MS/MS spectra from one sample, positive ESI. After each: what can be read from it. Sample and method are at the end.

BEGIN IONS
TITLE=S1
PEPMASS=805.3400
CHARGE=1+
70.0654 37 C4H8N+
84.0809 36 C5H10N+
104.0528 8 C4H10NS+
129.1022 100 C6H13N2O+
185.0927 6
187.1078 6 C8H15N2O3+
209.0925 7
213.0870 21
226.1189 27 C10H16N3O3+
244.1310 12 C11H14N7+
END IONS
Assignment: C32H53N8O14S+; most likely C32H52N8O14S as [M+H]+. No structure assigned. tR 90 s.
Chance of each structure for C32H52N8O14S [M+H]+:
  CSCCC(NC(=O)C(CC(=O)O)NC(=O)C1CCCN1C(=O)C(CCC(=O)O)NC(=O)C(CCCCN)NC(=O)C(N)CC(=O)O)C(=O)NC(C)C(=O)O (in silico) (0.07)
  CSCCC(NC(=O)C(CC(=O)O)NC(=O)C1CCCN1C(=O)C(CCCCN)NC(=O)C(CC(=O)O)NC(=O)C(CO)NC(C)=O)C(=O)NC(C)C(=O)O (0.06)
  not listed (0.87)

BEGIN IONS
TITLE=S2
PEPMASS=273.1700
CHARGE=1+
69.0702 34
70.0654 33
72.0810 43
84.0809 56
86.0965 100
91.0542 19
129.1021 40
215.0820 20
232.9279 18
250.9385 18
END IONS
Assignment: Small ions: 129.1021 C6H13N2O+, 86.0965 C5H12N+, 84.0809 C5H10N+, 72.0810 C4H10N+, 70.0654 C4H8N+, 69.0702 C5H9+. No confident formula. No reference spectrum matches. tR 90 s.

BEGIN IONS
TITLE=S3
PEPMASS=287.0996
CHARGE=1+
75.0555 7 C2H7N2O+
86.0965 15 C5H12N+
116.0706 7 C5H10NO2+
123.0528 15 C4H8N2NaO+
143.1179 47
151.0478 7 C5H8N2NaO2+
152.0318 9 C5H7NNaO3+
171.1129 8
270.0733 20 C13H13NNaO4+
287.0998 100 C13H16N2NaO4+ precursor
END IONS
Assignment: Ion formula C13H16N2NaO4+; adduct and structure open. Likely class: Carboxylic acids and derivatives. tR 91 s.

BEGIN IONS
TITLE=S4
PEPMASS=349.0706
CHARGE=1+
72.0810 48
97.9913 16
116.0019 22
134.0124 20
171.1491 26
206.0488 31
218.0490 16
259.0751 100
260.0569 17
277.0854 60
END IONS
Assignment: Probably not a sample metabolite as such: calcium adduct ion, CaC14H17N2O6+. tR 91 s.

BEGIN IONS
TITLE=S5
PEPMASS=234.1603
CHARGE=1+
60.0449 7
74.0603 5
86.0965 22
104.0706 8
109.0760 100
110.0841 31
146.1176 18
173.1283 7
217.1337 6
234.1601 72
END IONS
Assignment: Ranked ion formulas (unconfirmed): C13H20N3O+ 0.58. If right, neutral C13H19N3O, [M+H]+. Assuming C13H20N3O+: peaks explained: 217.1337 C13H17N2O+, 109.0760 C6H9N2+, 86.0965 C5H12N+, 74.0603 C3H8NO+, 60.0449 C2H6NO+. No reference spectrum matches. tR 91 s.

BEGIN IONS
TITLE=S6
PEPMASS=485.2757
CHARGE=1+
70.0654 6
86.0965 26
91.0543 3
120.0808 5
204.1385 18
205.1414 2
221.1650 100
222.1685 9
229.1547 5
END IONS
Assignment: Small ions: 120.0808 C8H10N+, 86.0965 C5H12N+, 70.0654 C4H8N+. Ranked ion formulas (unconfirmed): C26H37N4O5+ 0.42. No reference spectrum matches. tR 91 s.

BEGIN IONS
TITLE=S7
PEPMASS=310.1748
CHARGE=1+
84.0445 12 C4H6NO+
91.0542 7 C7H7+
129.0658 14 C5H9N2O2+
130.0499 100 C5H8NO3+
136.0757 14 C8H10NO+
147.0764 12 C5H11N2O3+
211.1054 7
248.0913 7
265.1180 15 C13H17N2O4+
310.1731 10 C15H24N3O4+ precursor
END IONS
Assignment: Ion formula probably C15H24N3O4+. Likely class: Carboxylic acids and derivatives. tR 92 s.

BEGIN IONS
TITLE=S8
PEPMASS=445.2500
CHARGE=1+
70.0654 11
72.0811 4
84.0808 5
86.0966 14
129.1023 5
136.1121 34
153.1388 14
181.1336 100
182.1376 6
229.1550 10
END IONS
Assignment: Small ions: 153.1388 C9H17N2+, 136.1121 C9H14N+, 86.0966 C5H12N+, 84.0808 C5H10N+, 70.0654 C4H8N+. No confident formula. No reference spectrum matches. tR 92 s.

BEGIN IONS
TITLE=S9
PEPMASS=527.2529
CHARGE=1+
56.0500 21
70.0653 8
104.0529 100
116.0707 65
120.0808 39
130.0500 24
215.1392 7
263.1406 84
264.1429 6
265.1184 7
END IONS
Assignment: Small ions: 130.0500 C5H8NO3+, 120.0808 C8H10N+, 116.0707 C5H10NO2+, 70.0653 C4H8N+, 56.0500 C3H6N+. No confident formula. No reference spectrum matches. tR 93 s.

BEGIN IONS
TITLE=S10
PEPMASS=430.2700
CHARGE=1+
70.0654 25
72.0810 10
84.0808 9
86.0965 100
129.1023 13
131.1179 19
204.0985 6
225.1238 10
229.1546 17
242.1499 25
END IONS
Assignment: Ranked ion formulas (unconfirmed): C24H36N3O4+ 0.71. If right, neutral C24H35N3O4, [M+H]+. Assuming C24H36N3O4+: main product ions: 242.1499 C11H20N3O3+, 229.1546 C11H21N2O3+, 225.1238 C11H17N2O3+, 204.0985 C7H14N3O4+, 131.1179 C6H15N2O+, 129.1023 C6H13N2O+, 86.0965 C5H12N+, 84.0808 C5H10N+, 72.0810 C4H10N+, 70.0654 C4H8N+. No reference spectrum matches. tR 93 s.

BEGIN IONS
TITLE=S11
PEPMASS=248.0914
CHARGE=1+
72.0810 4
83.0607 3
84.0445 55 C4H6NO+
84.0809 3
86.0965 8
91.0543 27 C7H7+
102.0550 16 C4H8NO2+
130.0499 100 C5H8NO3+
136.0758 27 C8H10NO+
137.0793 3
END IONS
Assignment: Tentatively N-Phenylacetylglutamic acid, O=C(O)CCC(NC(=O)Cc1ccccc1)C(=O)O or a related isomer (C13H15NO5, [M+H-H2O]+). Likely class: Carboxylic acids and derivatives. tR 93 s.
Chance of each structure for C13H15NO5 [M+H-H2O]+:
  N-Phenylacetylglutamic acid, O=C(O)CCC(NC(=O)Cc1ccccc1)C(=O)O (0.44)
  not listed (0.56)

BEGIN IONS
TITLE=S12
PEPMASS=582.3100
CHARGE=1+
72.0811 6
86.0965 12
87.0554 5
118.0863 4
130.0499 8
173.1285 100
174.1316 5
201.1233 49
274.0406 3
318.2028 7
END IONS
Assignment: Small ions: 173.1285 C8H17N2O2+, 130.0499 C5H8NO3+, 86.0965 C5H12N+, 72.0811 C4H10N+. No confident formula. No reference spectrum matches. tR 94 s.

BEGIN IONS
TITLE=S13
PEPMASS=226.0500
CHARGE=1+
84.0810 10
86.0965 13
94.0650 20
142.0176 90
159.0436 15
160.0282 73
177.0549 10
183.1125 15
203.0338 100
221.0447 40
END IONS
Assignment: Probably not a sample metabolite as such: calcium adduct ion, CaC7H12N3O3+. tR 95 s.

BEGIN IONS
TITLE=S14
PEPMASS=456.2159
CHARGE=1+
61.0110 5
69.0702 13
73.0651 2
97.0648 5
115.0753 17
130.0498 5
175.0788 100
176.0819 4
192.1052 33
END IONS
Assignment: Ranked ion formulas (unconfirmed): C21H34N3O6S+ 0.71. If right, neutral C21H33N3O6S, [M+H]+. Assuming C21H34N3O6S+: assigned ions: 192.1052 C8H18NO2S+, 175.0788 C8H15O2S+, 130.0498 C5H8NO3+, 115.0753 C6H11O2+, 97.0648 C6H9O+, 69.0702 C5H9+, 61.0110 C2H5S+. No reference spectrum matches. tR 95 s.

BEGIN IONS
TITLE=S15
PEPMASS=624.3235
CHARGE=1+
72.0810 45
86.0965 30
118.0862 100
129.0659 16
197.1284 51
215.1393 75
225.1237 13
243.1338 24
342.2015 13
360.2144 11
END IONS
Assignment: Small ions: 129.0659 C5H9N2O2+, 118.0862 C5H12NO2+, 86.0965 C5H12N+, 72.0810 C4H10N+. Ranked ion formulas (unconfirmed): C29H46N5O10+ 0.32. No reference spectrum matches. tR 96 s.

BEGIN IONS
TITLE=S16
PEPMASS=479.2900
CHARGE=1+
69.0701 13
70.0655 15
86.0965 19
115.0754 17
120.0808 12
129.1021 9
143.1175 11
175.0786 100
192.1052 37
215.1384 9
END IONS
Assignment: Small ions: 129.1021 C6H13N2O+, 120.0808 C8H10N+, 115.0754 C6H11O2+, 86.0965 C5H12N+, 70.0655 C4H8N+, 69.0701 C5H9+. No confident formula. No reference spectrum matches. tR 97 s.

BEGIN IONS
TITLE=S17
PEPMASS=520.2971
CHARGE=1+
72.0810 100 C4H10N+
86.0965 38 C5H12N+
116.0706 9 C5H10NO2+
171.0764 27 C7H11N2O3+
185.1647 10 C10H21N2O+
189.0868 13 C7H13N2O4+
215.1391 12 C10H19N2O3+
233.1497 14 C10H21N2O4+
270.1446 52 C12H20N3O4+
288.1548 21 C12H22N3O5+
END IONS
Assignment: Tentatively Seryl-Threonyl-Valyl-Leucyl-Threonine, CC(C)CC(NC(=O)C(NC(=O)C(NC(=O)C(N)CO)C(C)O)C(C)C)C(=O)NC(C(=O)O)C(C)O or a related isomer (C22H41N5O9, [M+H]+). Likely class: Carboxylic acids and derivatives. tR 97 s.
Chance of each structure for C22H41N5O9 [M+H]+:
  Seryl-Threonyl-Valyl-Leucyl-Threonine, CC(C)CC(NC(=O)C(NC(=O)C(NC(=O)C(N)CO)C(C)O)C(C)C)C(=O)NC(C(=O)O)C(C)O (0.52)
  not listed (0.48)

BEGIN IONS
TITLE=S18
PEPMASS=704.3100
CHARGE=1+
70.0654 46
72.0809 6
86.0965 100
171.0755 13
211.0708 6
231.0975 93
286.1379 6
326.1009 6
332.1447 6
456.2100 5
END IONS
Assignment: Small ions: 86.0965 C5H12N+, 72.0809 C4H10N+, 70.0654 C4H8N+. No confident formula. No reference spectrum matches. tR 97 s.

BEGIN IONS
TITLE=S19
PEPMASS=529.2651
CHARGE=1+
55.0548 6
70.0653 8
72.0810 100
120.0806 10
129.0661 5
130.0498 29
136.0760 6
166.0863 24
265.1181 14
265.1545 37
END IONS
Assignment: Small ions: 136.0760 C8H10NO+, 130.0498 C5H8NO3+, 129.0661 C5H9N2O2+, 120.0806 C8H10N+, 72.0810 C4H10N+, 70.0653 C4H8N+, 55.0548 C4H7+. Ranked ion formulas (unconfirmed): C27H37N4O7+ 0.26. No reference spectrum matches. tR 99 s.

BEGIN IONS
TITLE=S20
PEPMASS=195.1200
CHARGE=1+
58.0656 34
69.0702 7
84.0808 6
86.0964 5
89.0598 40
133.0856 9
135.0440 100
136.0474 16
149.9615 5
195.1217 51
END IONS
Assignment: C11H16NO2+; most likely C11H15NO2 as [M+H]+. No structure assigned. The selected precursor is its M+1 isotope peak. tR 100 s.

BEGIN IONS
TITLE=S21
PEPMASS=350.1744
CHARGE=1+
60.0448 7 C2H6NO+
86.0965 30 C5H12N+
87.0553 9 C3H7N2O+
104.0528 5 C4H10NS+
116.0704 4 C5H10NO2+
128.1070 6 C7H14NO+
150.0584 11 C5H12NO2S+
173.1286 100 C8H17N2O2+
201.1233 15 C9H17N2O3+
253.1521 4
END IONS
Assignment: C14H28N3O5S+; most likely C14H27N3O5S as [M+H]+. No structure assigned. Likely class: Carboxylic acids and derivatives. tR 102 s.
Chance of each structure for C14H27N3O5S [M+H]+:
  Ser-Ile-Met, CCC(C)C(NC(=O)C(N)CO)C(=O)NC(CCSC)C(=O)O (0.30)
  Ser-Leu-Met, CSCCC(NC(=O)C(CC(C)C)NC(=O)C(N)CO)C(=O)O (0.16)
  not listed (0.54)

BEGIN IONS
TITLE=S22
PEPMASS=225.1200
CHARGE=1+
69.0703 29 C5H9+
84.0445 100 C4H6NO+
84.0808 58 C5H10N+
86.0965 72 C5H12N+
114.0913 64 C6H12NO+
124.0757 50 C7H10NO+
130.0499 93 C5H8NO3+
142.0173 32
203.0337 46
225.1224 74 C9H18N2NaO3+ precursor
END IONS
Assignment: Ion formula probably C9H18N2NaO3+. This spectrum alone may not be enough to confirm it. tR 102 s.

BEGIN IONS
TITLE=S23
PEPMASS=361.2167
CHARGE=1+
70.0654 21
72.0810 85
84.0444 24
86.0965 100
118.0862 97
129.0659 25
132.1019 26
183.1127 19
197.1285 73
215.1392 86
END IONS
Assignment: Small ions: 132.1019 C6H14NO2+, 129.0659 C5H9N2O2+, 118.0862 C5H12NO2+, 86.0965 C5H12N+, 84.0444 C4H6NO+, 72.0810 C4H10N+, 70.0654 C4H8N+. No confident formula. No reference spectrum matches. tR 103 s.

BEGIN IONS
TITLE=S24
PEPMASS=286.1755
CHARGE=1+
70.0654 23 C4H8N+
72.0810 5 C4H10N+
84.0808 3
86.0965 26 C5H12N+
116.0706 100 C5H10NO2+
117.0741 3
129.1022 3
143.1179 40 C7H15N2O+
171.1125 5 C8H15N2O2+
188.0681 8
END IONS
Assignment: Tentatively Ala-Val-Pro, CC(N)C(=O)NC(C(=O)N1CCCC1C(=O)O)C(C)C or a related isomer (C13H23N3O4, [M+H]+). tR 103 s.
Chance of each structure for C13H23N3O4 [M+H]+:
  Ala-Val-Pro, CC(N)C(=O)NC(C(=O)N1CCCC1C(=O)O)C(C)C (0.51)
  Val-Ala-Pro, CC(NC(=O)C(N)C(C)C)C(=O)N1CCCC1C(=O)O (0.04)
  CC(C)CC(N)C(=O)NCC(=O)N1CCCC1C(=O)O (0.04)
  not listed (0.41)

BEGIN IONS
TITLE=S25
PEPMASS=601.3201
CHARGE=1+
70.0654 97 C4H8N+
72.0812 19 C4H10N+
86.0963 30 C5H12N+
141.1021 38 C7H13N2O+
157.0966 28 C7H13N2O2+
169.0972 47 C8H13N2O2+
185.0922 27 C8H13N2O3+
185.1649 23 C10H21N2O+
302.1339 100 C12H20N3O6+
389.1674 21 C15H25N4O8+
END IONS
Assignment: C26H45N6O10+; most likely C26H44N6O10 as [M+H]+. No structure assigned. Likely class: Polypeptides. tR 104 s.

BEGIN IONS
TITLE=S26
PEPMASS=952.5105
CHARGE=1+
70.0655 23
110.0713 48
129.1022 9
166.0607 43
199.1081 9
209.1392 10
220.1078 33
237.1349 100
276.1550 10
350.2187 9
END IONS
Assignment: Small ions: 129.1022 C6H13N2O+, 110.0713 C5H8N3+, 70.0655 C4H8N+. No confident formula. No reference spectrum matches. tR 106 s.

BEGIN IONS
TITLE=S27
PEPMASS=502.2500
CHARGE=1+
70.0654 100 C4H8N+
84.0809 38 C5H10N+
86.0965 45 C5H12N+
110.0714 34 C5H8N3+
129.1021 62 C6H13N2O+
199.1073 32 C9H15N2O3+
227.1034 23 C10H15N2O4+
239.1142 30 C10H15N4O3+
276.1546 21 C11H22N3O5+
502.2496 33 C21H36N5O9+ precursor
END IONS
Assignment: Ion formula probably C21H36N5O9+. tR 106 s.

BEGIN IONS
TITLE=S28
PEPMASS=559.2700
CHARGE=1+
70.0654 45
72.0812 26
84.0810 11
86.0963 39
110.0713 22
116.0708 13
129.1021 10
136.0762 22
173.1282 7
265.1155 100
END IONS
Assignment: Small ions: 173.1282 C8H17N2O2+, 136.0762 C8H10NO+, 129.1021 C6H13N2O+, 116.0708 C5H10NO2+, 110.0713 C5H8N3+, 86.0963 C5H12N+, 84.0810 C5H10N+, 72.0812 C4H10N+, 70.0654 C4H8N+. No confident formula. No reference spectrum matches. tR 106 s.

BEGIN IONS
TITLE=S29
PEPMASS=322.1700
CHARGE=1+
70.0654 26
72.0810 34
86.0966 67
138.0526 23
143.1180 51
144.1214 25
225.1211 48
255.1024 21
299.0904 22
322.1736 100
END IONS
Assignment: Small ions: 143.1180 C7H15N2O+, 86.0966 C5H12N+, 72.0810 C4H10N+, 70.0654 C4H8N+. No confident formula. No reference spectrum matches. tR 107 s.

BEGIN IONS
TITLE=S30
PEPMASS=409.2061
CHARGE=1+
70.0654 55 C4H8N+
72.0811 55 C4H10N+
84.0809 21 C5H10N+
86.0963 50 C5H12N+
120.0810 21 C8H10N+
129.1022 22 C6H13N2O+
136.0757 100 C8H10NO+
181.0975 17 C9H13N2O2+
292.1285 17 C14H18N3O4+
409.2015 29
END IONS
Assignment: C19H29N4O6+; most likely C19H28N4O6 as [M+H]+. No structure assigned. tR 107 s.

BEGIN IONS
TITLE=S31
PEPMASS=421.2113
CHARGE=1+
86.0965 100 C5H12N+
113.0709 57 C5H9N2O+
142.1227 27 C8H16NO+
150.0582 33 C5H12NO2S+
159.0769 20 C6H11N2O3+
161.0747 31 C6H13N2OS+
187.1441 48 C9H19N2O2+
207.0802 30
215.1389 36 C10H19N2O3+
233.1136 23 C9H17N2O5+
END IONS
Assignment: Ion formula probably C17H33N4O6S+. tR 108 s.

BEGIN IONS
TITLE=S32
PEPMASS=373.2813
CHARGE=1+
70.0654 33 C4H8N+
72.0810 20 C4H10N+
84.0809 79 C5H10N+
86.0965 70 C5H12N+
101.1074 8 C5H13N2+
116.0706 17 C5H10NO2+
129.1022 100 C6H13N2O+
197.1652 8 C11H21N2O+
242.1870 10 C12H24N3O2+
373.2808 32 C18H37N4O4+ precursor
END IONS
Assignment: Tentatively Lys-Ile-Leu, CCC(C)C(NC(=O)C(N)CCCCN)C(=O)NC(CC(C)C)C(=O)O or a related isomer (C18H36N4O4, [M+H]+). Likely class: Polypeptides. tR 108 s.

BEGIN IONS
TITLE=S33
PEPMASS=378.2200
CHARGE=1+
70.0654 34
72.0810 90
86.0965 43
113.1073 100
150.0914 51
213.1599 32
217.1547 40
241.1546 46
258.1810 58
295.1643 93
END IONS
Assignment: Small ions: 150.0914 C9H12NO+, 113.1073 C6H13N2+, 86.0965 C5H12N+, 72.0810 C4H10N+, 70.0654 C4H8N+. No confident formula. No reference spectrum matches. tR 108 s.

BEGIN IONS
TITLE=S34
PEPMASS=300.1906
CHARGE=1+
70.0654 21 C4H8N+
72.0810 7 C4H10N+
84.0809 4 C5H10N+
86.0965 49 C5H12N+
89.0598 4
110.0716 3
116.0706 100 C5H10NO2+
120.0810 3
157.1336 38 C8H17N2O+
185.1285 10 C9H17N2O2+
END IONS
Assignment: Tentatively Ala-Ile-Pro, CCC(C)C(NC(=O)C(C)N)C(=O)N1CCCC1C(=O)O or a related isomer (C14H25N3O4, [M+H]+). tR 109 s.
Chance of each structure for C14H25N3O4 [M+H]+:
  Ala-Ile-Pro, CCC(C)C(NC(=O)C(C)N)C(=O)N1CCCC1C(=O)O (0.31)
  Ala-Leu-Pro, CC(C)CC(NC(=O)C(C)N)C(=O)N1CCCC1C(=O)O (0.04)
  Leu-Ala-Pro, CC(C)CC(N)C(=O)NC(C)C(=O)N1CCCC1C(=O)O (0.03)
  not listed (0.62)

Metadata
Organism: Homo sapiens
MS platform: Q Exactive
Preparation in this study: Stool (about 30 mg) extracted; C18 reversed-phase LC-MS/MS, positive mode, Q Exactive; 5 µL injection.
Sample metadata: method: C18 reversed-phase, positive mode, Q Exactive; clinical group: inflammatory bowel disease; material: feces
Dataset: SEED - Hyperbaric
